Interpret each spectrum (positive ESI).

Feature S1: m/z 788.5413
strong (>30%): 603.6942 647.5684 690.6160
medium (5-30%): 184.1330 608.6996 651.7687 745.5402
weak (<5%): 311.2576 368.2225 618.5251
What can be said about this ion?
Ion formula probably C42H79NO10P+. Some main peaks are unassigned, so the spectrum may be mixed. Eluted at 50.4 min.

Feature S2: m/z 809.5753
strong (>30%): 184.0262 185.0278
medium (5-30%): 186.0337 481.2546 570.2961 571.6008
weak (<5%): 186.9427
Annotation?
Tentatively the lipid PE 40:6 (C45H78NO8P, [M+NH4]+). This scan alone may not settle the call. Eluted at 50.4 min.

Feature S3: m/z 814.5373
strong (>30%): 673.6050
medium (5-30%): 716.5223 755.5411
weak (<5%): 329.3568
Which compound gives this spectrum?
Ion formula C47H77NO8P+; adduct and structure open. This scan alone may not settle the call. Some main peaks are unassigned, so the spectrum may be mixed. Eluted at 50.7 min.

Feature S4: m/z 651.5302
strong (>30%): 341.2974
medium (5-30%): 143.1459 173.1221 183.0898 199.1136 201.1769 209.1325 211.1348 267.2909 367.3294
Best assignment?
Ion formula C43H71O4+; adduct and structure open. This scan alone may not settle the call. Some main peaks are unassigned, so the spectrum may be mixed. Eluted at 50.9 min.

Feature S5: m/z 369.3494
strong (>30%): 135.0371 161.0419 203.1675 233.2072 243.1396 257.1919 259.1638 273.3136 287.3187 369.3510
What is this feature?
Ion formula C27H45+; adduct and structure open. This scan alone may not settle the call. Some main peaks are unassigned, so the spectrum may be mixed. Eluted at 50.9 min.

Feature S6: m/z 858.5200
strong (>30%): 673.5316 771.4784
medium (5-30%): 208.0127 [C7H8NNaO3P+] 651.6006 760.6675
weak (<5%): 674.2787
Annotation?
Likely formula C46H78NO10P ([M+Na]+, ion C46H78NNaO10P+). This scan alone may not settle the call. Eluted at 51.0 min.

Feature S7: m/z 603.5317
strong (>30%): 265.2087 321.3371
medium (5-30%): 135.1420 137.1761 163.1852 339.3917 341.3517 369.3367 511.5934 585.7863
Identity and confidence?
Ion formula probably C39H71O4+. Eluted at 51.1 min.

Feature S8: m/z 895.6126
strong (>30%): 102.0548 [C4H8NO2+] 244.0338 651.5330 712.4426 [C37H65N2O9P+•]
medium (5-30%): 95.0853 [C7H11+] 109.1010 [C8H13+] 131.0850 [C10H11+] 283.0182 711.4427 [C38H66NO9P+•] 758.4364
What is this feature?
Tentatively the lipid PS 43:6 (C49H84NO10P, [M+NH4]+). Eluted at 51.1 min.

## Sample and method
Source: Mus musculus
Acquired on: LTQ Orbitrap Velos
Study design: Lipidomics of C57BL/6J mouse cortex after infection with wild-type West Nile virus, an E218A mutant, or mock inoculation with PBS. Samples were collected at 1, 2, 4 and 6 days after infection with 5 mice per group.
Sample: treatment: mock (PBS); extract: MPLEx chloroform/methanol, lipid phase; method: LC-MS/MS lipidomics, positive mode, C18 150 mm; time: 1 days; strain: C57BL/6J; material: brain cortex
Dataset: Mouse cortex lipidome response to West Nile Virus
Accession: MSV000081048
